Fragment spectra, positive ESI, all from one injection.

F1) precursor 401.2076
70.0676 ... 158; 71.0640 ... 59; 84.0467 ... 62; 98.0613 ... 70 [C5H8NO+]; 99.0611 ... 118; 127.0899 ... 78; 130.0500 ... 67 [C5H8NO3+]; 139.1217 ... 75 [C8H15N2+]; 145.1013 ... 80 [C11H13+]; 149.0668 ... 83; 155.0823 ... 51 [C7H11N2O2+]; 169.1238 ... 64 [C10H17O2+]; 170.1449 ... 59; 187.0662 ... 89; 188.0701 ... 196 [C11H10NO2+]; 197.1224 ... 96 [C5H17N4O4+]; 201.0849 ... 54; 205.0806 ... 78 [C7H13N2O5+ (C10H16N2O2 lost)]; 232.1739 ... 56; 237.0750 ... 91 [C12H13O5+ (C5H16N4O2 lost)]; 245.1112 ... 72; 266.9526 ... 67; 284.1227 ... 75 [C12H18N3O5+ (C5H11NO2 lost)]; 302.1317 ... 1000 [C12H20N3O6+ (C5H9NO lost)]; 303.1392 ... 201; 304.0466 ... 67; 305.1591 ... 89; 329.1517 ... 67; 399.3093 ... 51; 401.2094 ... 64
Identity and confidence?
C17H29N4O7+; most likely C17H28N4O7 as [M+H]+. No structure assigned. Likely class: Polypeptides. This scan alone may not settle the call. Confidence 0.87. Eluted at 66 s.
Chance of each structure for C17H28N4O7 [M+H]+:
- CC(C)C(N)C(=O)N1CCCC1C(=O)NCC(=O)NC(CCC(=O)O)C(=O)O (in silico), p=0.16
- other, p=0.84

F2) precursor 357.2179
72.0802 ... 83 [C4H10N+]; 84.0759 ... 63; 86.0956 ... 78 [C5H12N+]; 98.0612 ... 63 [C5H8NO+]; 116.0423 ... 73; 129.1067 ... 55; 130.0515 ... 101 [C5H8NO3+]; 141.0983 ... 95; 147.0788 ... 131; 166.1199 ... 101 [C5H16N3O3+ (C11H13NO2 lost)]; 183.1464 ... 196; 185.1618 ... 68; 192.0065 ... 68; 193.1387 ... 93; 211.1126 ... 75; 227.1037 ... 103 [C10H15N2O4+ (C6H14N2O lost)]; 231.0776 ... 111; 244.1292 ... 1000 [C10H18N3O4+ (C6H11NO lost)]; 245.1368 ... 123; 247.1270 ... 126 [C10H19N2O5+ (C6H10N2 lost)]; 260.0411 ... 93; 267.1088 ... 65; 298.1294 ... 58; 335.0873 ... 73; 341.2410 ... 63; 346.8568 ... 78
Annotation?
C16H29N4O5+; most likely C16H28N4O5 as [M+H]+. No structure assigned. This scan alone may not settle the call. Confidence 0.77. Eluted at 85 s.
Chance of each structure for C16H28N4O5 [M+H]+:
- Ile-Pro-Gln, CCC(C)C(N)C(=O)N1CCCC1C(=O)NC(CCC(N)=O)C(=O)O, p=0.09
- Leu-Pro-Gln, CC(C)CC(N)C(=O)N1CCCC1C(=O)NC(CCC(N)=O)C(=O)O, p=0.06
- other, p=0.85

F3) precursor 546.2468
84.0467 ... 112; 101.0695 ... 78; 119.0832 ... 125 [C4H11N2O2+]; 142.0895 ... 94; 146.0704 ... 65 [C8H8N3+]; 148.0675 ... 61; 157.1008 ... 266 [C12H13+]; 167.0991 ... 67; 185.0989 ... 237; 186.0999 ... 80; 187.1073 ... 190 [C8H15N2O3+]; 195.0748 ... 67; 199.0996 ... 67; 203.1030 ... 108 [C8H15N2O4+]; 213.0981 ... 127; 215.1393 ... 301 [C10H19N2O3+]; 216.1441 ... 102; 217.0822 ... 100 [C8H13N2O5+]; 217.1479 ... 61; 227.1127 ... 61; 230.1135 ... 262 [C9H16N3O4+]; 231.1166 ... 121; 234.1693 ... 63; 235.0916 ... 458 [C8H15N2O6+]; 259.0965 ... 104; 269.1234 ... 63; 270.0787 ... 63; 284.1228 ... 76; 294.1370 ... 106; 296.1299 ... 67 [C18H18NO3+]; 314.1430 ... 135; 331.1903 ... 65; 332.1457 ... 1000; 333.1537 ... 114; 334.1716 ... 72 [C12H24N5O6+]; 488.7000 ... 84
Which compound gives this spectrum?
C22H36N5O11+; most likely C22H35N5O11 as [M+H]+. No structure assigned. This scan alone may not settle the call. Confidence 0.79. Eluted at 106 s.
Chance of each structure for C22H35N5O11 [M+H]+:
- CC(C)C(NC(=O)C(N)CC(=O)O)C(=O)N1CCCC1C(=O)NC(CO)C(=O)NC(CCC(=O)O)C(=O)O (in silico), p=0.15
- other, p=0.85

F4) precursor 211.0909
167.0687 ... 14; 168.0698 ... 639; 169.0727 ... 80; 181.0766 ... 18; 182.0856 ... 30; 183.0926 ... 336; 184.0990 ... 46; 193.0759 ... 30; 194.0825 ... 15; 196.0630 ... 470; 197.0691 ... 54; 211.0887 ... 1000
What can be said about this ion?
Tentative composition C10H15N2OS+. This ion alone may not settle the call. Eluted at 108 s.

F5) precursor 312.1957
70.0642 ... 60 [C4H8N+]; 72.0806 ... 111 [C4H10N+]; 73.0823 ... 36; 116.0697 ... 121 [C5H10NO2+ (C10H16N2O2 lost)]; 139.9952 ... 37; 142.0693 ... 29; 164.0400 ... 33; 166.0379 ... 23; 169.1388 ... 92; 170.1367 ... 29; 173.0758 ... 44; 186.0303 ... 28; 193.0149 ... 34; 197.1308 ... 33; 201.1393 ... 24; 213.1246 ... 1000 [C10H17N2O3+ (C5H9NO lost)]; 214.1252 ... 83; 215.1426 ... 25; 224.0874 ... 28; 226.1244 ... 25; 231.0875 ... 34; 240.0977 ... 40 [C10H14N3O4+ (C5H12 lost)]; 243.0301 ... 31; 244.1642 ... 29; 245.0415 ... 28; 250.1565 ... 28; 258.0409 ... 32; 271.1453 ... 23; 274.1026 ... 32; 276.9062 ... 39; 282.1279 ... 28; 287.3336 ... 38
What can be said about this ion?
Tentatively Val-pro-pro, CC(C)C(N)C(=O)N1CCCC1C(=O)N1CCCC1C(=O)O or a related isomer (C15H25N3O4, [M+H]+). This scan alone may not settle the call. Confidence 0.64. Eluted at 108 s.
Chance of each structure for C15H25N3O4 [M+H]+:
- Val-pro-pro, CC(C)C(N)C(=O)N1CCCC1C(=O)N1CCCC1C(=O)O, p=0.37
- other, p=0.63

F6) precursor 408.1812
70.0629 ... 75; 72.0778 ... 75; 84.0467 ... 190; 86.0984 ... 102; 119.0484 ... 139 [C8H7O+]; 136.0801 ... 244; 137.0844 ... 81; 145.0630 ... 125; 149.0650 ... 119; 156.0495 ... 119 [C3H10NO6+]; 157.1263 ... 85; 165.0620 ... 98; 166.0626 ... 139; 169.0990 ... 88 [C8H13N2O2+]; 175.1195 ... 81; 183.0949 ... 108; 186.1260 ... 81 [C13H16N+]; 188.0702 ... 78 [C11H10NO2+]; 193.0857 ... 105 [C11H13O3+]; 197.1635 ... 95 [C11H21N2O+]; 199.1046 ... 119; 204.0971 ... 105 [C7H14N3O4+]; 213.1181 ... 197; 221.0919 ... 98 [C11H13N2O3+ (C8H13NO4 lost)]; 229.1003 ... 108; 230.1196 ... 98 [C14H16NO2+ (C5H10N2O5 lost)]; 233.1311 ... 156; 238.7662 ... 81; 245.1159 ... 1000; 246.1185 ... 281; 252.1161 ... 163 [C8H18N3O6+ (C11H8O lost)]; 255.1514 ... 142 [C16H19N2O+ (C3H7NO6 lost)]; 261.1361 ... 112; 281.0263 ... 95; 305.1715 ... 98; 350.1652 ... 81
What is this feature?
Tentatively Tyr-Pro-Glu, NC(Cc1ccc(O)cc1)C(=O)N1CCCC1C(=O)NC(CCC(=O)O)C(=O)O or a related isomer (C19H25N3O7, [M+H]+). This scan alone may not settle the call. Confidence 0.55. Eluted at 109 s.
Chance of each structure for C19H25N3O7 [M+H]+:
- Tyr-Pro-Glu, NC(Cc1ccc(O)cc1)C(=O)N1CCCC1C(=O)NC(CCC(=O)O)C(=O)O, p=0.55
- other, p=0.45

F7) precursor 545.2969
70.0684 ... 61; 84.0466 ... 30; 86.0923 ... 33; 119.0820 ... 135 [C4H11N2O2+]; 153.1014 ... 81 [C8H13N2O+]; 167.0863 ... 44 [C13H11+]; 169.1305 ... 34; 171.1124 ... 44 [C8H15N2O2+]; 172.1209 ... 47; 185.0914 ... 38; 186.0975 ... 32; 195.0847 ... 50; 199.1131 ... 78; 202.1177 ... 87 [C8H16N3O3+]; 212.1060 ... 41 [C14H14NO+]; 213.0898 ... 108; 215.1408 ... 1000; 216.1455 ... 98; 230.1145 ... 556 [C9H16N3O4+]; 231.1184 ... 66; 244.1227 ... 55 [C5H18N5O6+]; 252.0958 ... 108; 262.1111 ... 44 [C15H12N5+]; 285.1576 ... 41; 287.1387 ... 89 [C16H19N2O3+]; 298.1821 ... 55 [C19H24NO2+]; 303.1654 ... 31; 311.1449 ... 47; 313.1566 ... 38; 314.1358 ... 58 [C13H20N3O6+]; 316.1938 ... 159; 331.1609 ... 146; 332.1514 ... 74; 337.1439 ... 33; 367.1631 ... 38; 400.1755 ... 40
What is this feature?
C23H41N6O9+; most likely C23H40N6O9 as [M+H]+. No structure assigned. This scan alone may not settle the call. Confidence 0.93. Eluted at 111 s.
Chance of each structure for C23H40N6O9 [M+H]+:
- CC(C)C(NC(=O)C1CCCN1C(=O)C(NC(=O)C(CCC(N)=O)NC(=O)C(N)C(C)O)C(C)O)C(=O)O (in silico), p=0.19
- other, p=0.81

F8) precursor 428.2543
84.0817 ... 154 [C5H10N+]; 130.0457 ... 214; 147.0739 ... 397; 148.0877 ... 150 [C8H10N3+]; 157.1408 ... 248; 168.1635 ... 137; 170.1531 ... 145 [C10H20NO+]; 177.0392 ... 154; 183.1539 ... 132; 185.1530 ... 150 [C11H21O2+]; 193.0323 ... 115; 193.1297 ... 154 [C6H17N4O3+]; 201.9715 ... 150; 211.1409 ... 150 [C6H19N4O4+]; 215.1423 ... 205 [C15H19O+]; 217.1247 ... 496 [C14H17O2+]; 225.1857 ... 128 [C14H25O2+]; 227.0989 ... 308 [C5H15N4O6+]; 229.1437 ... 128; 237.1239 ... 124 [C12H17N2O3+ (C7H17N3O3 lost)]; 238.0868 ... 231; 242.1462 ... 141 [C6H20N5O5+ (C13H14O lost)]; 243.1151 ... 115; 244.1307 ... 1000 [C10H18N3O4+ (C9H16N2O2 lost)]; 245.1423 ... 145; 250.0755 ... 120 [C6H12N5O6+ (C13H22 lost)]; 255.1001 ... 115; 266.0887 ... 137; 282.1596 ... 120 [C17H20N3O+ (C2H14N2O5 lost)]; 292.1068 ... 145; 299.1205 ... 137 [C13H19N2O6+ (C6H15N3 lost)]; 302.1377 ... 128; 314.1725 ... 432 [C14H24N3O5+ (C5H10N2O lost)]; 329.1745 ... 141; 340.2172 ... 137 [C12H30N5O6+ (C7H4 lost)]; 416.6761 ... 128
Identity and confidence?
C19H34N5O6+; most likely C19H33N5O6 as [M+H]+. No structure assigned. Likely class: Polypeptides. This scan alone may not settle the call. Confidence 0.89. Eluted at 113 s.
Chance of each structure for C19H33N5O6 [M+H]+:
- CCC(C)C(NC(=O)C(C)N)C(=O)N1CCCC1C(=O)NC(CCC(N)=O)C(=O)O (in silico), p=0.11
- CC(C)CC(NC(=O)C(C)N)C(=O)N1CCCC1C(=O)NC(CCC(N)=O)C(=O)O (in silico), p=0.07
- other, p=0.82

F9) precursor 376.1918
70.0666 ... 91 [C4H8N+]; 92.0529 ... 74 [C3H10NS+]; 95.0551 ... 76; 110.0722 ... 112 [C5H8N3+]; 116.0761 ... 234; 121.0614 ... 86 [C3H9N2O3+]; 125.0798 ... 69; 129.1069 ... 165; 132.0860 ... 84 [C6H14NS+]; 136.0765 ... 754 [C8H10NO+]; 153.1014 ... 236 [C8H13N2O+]; 155.0082 ... 99 [C5H3N2O4+]; 155.0837 ... 180 [C12H11+]; 159.0919 ... 71 [C10H11N2+]; 181.1015 ... 195; 182.0957 ... 81; 193.1300 ... 84; 197.1319 ... 94 [C15H17+ (CH13N3O5S lost)]; 199.1758 ... 69; 209.0900 ... 107 [C10H13N2O3+ (C6H17NO2S lost)]; 210.0959 ... 99 [C11H16NOS+ (C5H14N2O4 lost)]; 213.1224 ... 69 [C10H17N2O3+ (C6H13NO2S lost)]; 217.0805 ... 71 [C8H13N2O5+ (C8H17NS lost)]; 221.1286 ... 84 [C12H17N2O2+ (C4H13NO3S lost)]; 229.1535 ... 175 [C11H21N2O3+ (C5H9NO2S lost)]; 233.1297 ... 1000; 238.0969 ... 74; 239.1406 ... 127; 246.1602 ... 91 [C14H20N3O+ (C2H10O4S lost)]; 263.1651 ... 74 [C13H27O3S+ (C3H3N3O2 lost)]; 270.0757 ... 91; 279.1342 ... 142; 289.0914 ... 74; 294.1849 ... 162 [C12H28N3O3S+ (C4H2O2 lost)]; 312.1926 ... 469; 341.1353 ... 76
Which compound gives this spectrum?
Tentative composition C16H30N3O5S+. This spectrum alone may not be enough to confirm it. Confidence 0.61. Eluted at 116 s.

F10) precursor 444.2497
70.0646 ... 62 [C4H8N+]; 86.0975 ... 116 [C5H12N+]; 130.0513 ... 225 [C5H8NO3+]; 147.0768 ... 428 [C5H11N2O3+]; 155.0797 ... 62; 156.0814 ... 38; 157.1343 ... 33; 173.1274 ... 333 [C8H17N2O2+]; 177.0818 ... 46; 197.0595 ... 71 [C13H9O2+]; 201.1442 ... 38; 209.0993 ... 41; 213.1116 ... 88; 215.0397 ... 35; 216.1441 ... 40 [C8H18N5O2+]; 223.0771 ... 49 [C15H11O2+]; 226.1295 ... 50; 227.1008 ... 126; 228.1031 ... 46; 229.1235 ... 47 [C15H17O2+]; 230.1026 ... 92; 231.1020 ... 123 [C14H15O3+]; 244.1306 ... 1000; 245.1262 ... 99 [C9H17N4O4+ (C10H17NO3 lost)]; 251.1354 ... 38; 263.1073 ... 40; 266.1099 ... 34; 287.0851 ... 44 [C11H15N2O7+ (C8H19N3 lost)]; 288.0579 ... 34; 294.1261 ... 36; 307.0885 ... 60; 310.1230 ... 38; 343.1161 ... 58; 357.1896 ... 35; 360.1229 ... 49; 384.1088 ... 43
What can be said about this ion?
C19H34N5O7+; most likely C19H33N5O7 as [M+H]+. No structure assigned. This scan alone may not settle the call. Confidence 0.83. Eluted at 117 s.

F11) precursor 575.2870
101.0759 ... 86; 113.0342 ... 64 [C4H5N2O2+]; 115.0763 ... 80 [C6H11O2+]; 120.0841 ... 174; 127.0798 ... 68; 130.0864 ... 62 [C6H12NO2+]; 157.0624 ... 72 [C6H9N2O3+]; 168.1224 ... 68 [C7H14N5+]; 173.0674 ... 68 [C5H9N4O3+]; 198.1223 ... 154; 210.0866 ... 78 [C9H12N3O3+]; 216.0929 ... 80; 217.1318 ... 393; 226.1170 ... 102; 228.1031 ... 66 [C14H14NO2+]; 232.1157 ... 72 [C10H18NO5+]; 233.1365 ... 72; 235.1699 ... 62 [C15H23O2+]; 244.1281 ... 193 [C10H18N3O4+]; 245.1318 ... 449 [C19H17+]; 246.1343 ... 117; 286.1678 ... 72; 297.1619 ... 62; 314.1470 ... 96; 323.1889 ... 88; 331.1593 ... 279; 332.1529 ... 68; 333.1652 ... 74; 350.2129 ... 66 [C23H28NO2+]; 391.4515 ... 74; 411.2686 ... 68; 428.2152 ... 1000; 429.2156 ... 123; 453.2118 ... 64; 496.2676 ... 72; 539.1583 ... 74
Annotation?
Tentatively NC(=O)CCC(NC(=O)C1CCCN1C(=O)C1CCCN1C(=O)C(N)Cc1ccccc1)C(=O)NC(CO)C(=O)O or a related isomer (C27H38N6O8, [M+H]+). Likely class: Polypeptides. This scan alone may not settle the call. Confidence 0.68. Eluted at 117 s.
Chance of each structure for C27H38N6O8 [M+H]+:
- NC(=O)CCC(NC(=O)C1CCCN1C(=O)C1CCCN1C(=O)C(N)Cc1ccccc1)C(=O)NC(CO)C(=O)O, p=0.68
- other, p=0.32

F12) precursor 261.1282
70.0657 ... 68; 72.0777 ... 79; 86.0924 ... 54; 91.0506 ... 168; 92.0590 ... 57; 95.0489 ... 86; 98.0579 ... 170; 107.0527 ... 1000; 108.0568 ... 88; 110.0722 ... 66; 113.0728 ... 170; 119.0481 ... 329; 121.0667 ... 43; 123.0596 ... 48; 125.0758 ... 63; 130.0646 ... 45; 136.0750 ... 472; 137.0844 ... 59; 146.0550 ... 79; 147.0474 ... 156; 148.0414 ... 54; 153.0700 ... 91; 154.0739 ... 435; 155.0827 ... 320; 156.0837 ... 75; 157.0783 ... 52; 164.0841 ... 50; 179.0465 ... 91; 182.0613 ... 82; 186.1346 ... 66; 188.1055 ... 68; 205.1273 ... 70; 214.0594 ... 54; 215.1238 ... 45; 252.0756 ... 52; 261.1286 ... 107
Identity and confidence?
Tentative composition C19H17O+. Possibly formed in the source. Some main peaks are unassigned, so the spectrum may be mixed. Eluted at 118 s.

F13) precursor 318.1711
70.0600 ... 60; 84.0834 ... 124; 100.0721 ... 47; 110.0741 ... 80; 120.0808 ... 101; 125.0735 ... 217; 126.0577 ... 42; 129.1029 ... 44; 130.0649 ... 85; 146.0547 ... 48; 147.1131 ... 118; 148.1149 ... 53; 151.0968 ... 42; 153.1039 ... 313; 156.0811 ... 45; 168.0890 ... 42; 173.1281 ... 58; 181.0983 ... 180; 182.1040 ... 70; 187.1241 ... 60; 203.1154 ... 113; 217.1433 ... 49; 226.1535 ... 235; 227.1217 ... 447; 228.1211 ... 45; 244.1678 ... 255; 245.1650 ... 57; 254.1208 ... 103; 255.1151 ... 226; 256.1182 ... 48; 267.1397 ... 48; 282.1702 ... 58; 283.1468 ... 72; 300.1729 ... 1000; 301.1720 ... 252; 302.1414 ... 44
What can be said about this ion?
Tentative composition C18H24NO4+. This scan alone may not settle the call. Some main peaks are unassigned, so the spectrum may be mixed. Eluted at 120 s.

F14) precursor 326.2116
69.0674 ... 26; 70.0672 ... 133; 86.0964 ... 107 [C5H12N+]; 112.0535 ... 26; 116.0723 ... 75 [C5H10NO2+]; 120.0493 ... 25; 167.1574 ... 21; 172.0464 ... 21; 175.0906 ... 21; 181.1179 ... 25; 183.1506 ... 131 [C10H19N2O+ (C6H9NO3 lost)]; 184.1536 ... 37; 185.1703 ... 42; 186.1256 ... 21; 187.1182 ... 21; 190.0324 ... 40; 191.0336 ... 38; 199.1011 ... 20; 200.1367 ... 25; 206.0866 ... 21; 211.1463 ... 35; 213.1252 ... 1000; 214.1277 ... 148; 215.1418 ... 38; 221.1388 ... 20; 226.1165 ... 26; 229.1505 ... 87; 253.0374 ... 21; 293.1970 ... 21; 301.0844 ... 21
Annotation?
C16H28N3O4+; most likely C16H27N3O4 as [M+H]+. No structure assigned. This scan alone may not settle the call. Confidence 0.78. Eluted at 120 s.
Chance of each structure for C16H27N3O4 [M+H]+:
- Leu-Pro-Pro, CC(C)CC(N)C(=O)N1CCCC1C(=O)N1CCCC1C(=O)O, p=0.26
- Ile-Pro-Pro, CCC(C)C(N)C(=O)N1CCCC1C(=O)N1CCCC1C(=O)O, p=0.26
- Pro-Ile-Pro, CCC(C)C(NC(=O)C1CCCN1)C(=O)N1CCCC1C(=O)O, p=0.03
- other, p=0.45

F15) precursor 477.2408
70.0627 ... 83; 86.0982 ... 47 [C5H12N+]; 98.0579 ... 38; 111.0850 ... 42; 113.0747 ... 46; 140.0680 ... 63; 148.0876 ... 45 [C8H10N3+]; 150.0546 ... 69 [C8H8NO2+]; 151.0650 ... 420; 157.1000 ... 346 [C12H13+]; 166.0607 ... 42 [C7H8N3O2+]; 168.0661 ... 135 [C8H10NO3+]; 188.0407 ... 45; 205.0630 ... 52; 214.0581 ... 421; 215.0549 ... 45; 221.1012 ... 90; 229.1556 ... 1000 [C11H21N2O3+]; 230.1551 ... 218; 238.9726 ... 46; 247.1440 ... 39; 249.0954 ... 146; 251.1046 ... 39; 258.1017 ... 44; 269.1019 ... 44; 272.1322 ... 39; 294.1801 ... 70 [C15H24N3O3+ (C5H13NO4S lost)]; 297.1613 ... 42; 302.1153 ... 44 [C12H20N3O4S+ (C8H17NO3 lost)]; 362.1629 ... 42 [C16H28NO6S+ (C4H9N3O lost)]; 369.2048 ... 75; 376.1869 ... 43; 378.1259 ... 110; 413.2365 ... 40 [C19H33N4O6+ (CH4OS lost)]; 433.8946 ... 39; 448.1500 ... 45
Which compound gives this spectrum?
C20H37N4O7S+; most likely C20H36N4O7S as [M+H]+. No structure assigned. Confidence 0.81. Eluted at 121 s.

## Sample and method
Source: Pseudomonas aeruginosa
Mass spectrometer: microTOF LC
Strain: PA14
Extract: ethyl acetate/methanol
Genotype: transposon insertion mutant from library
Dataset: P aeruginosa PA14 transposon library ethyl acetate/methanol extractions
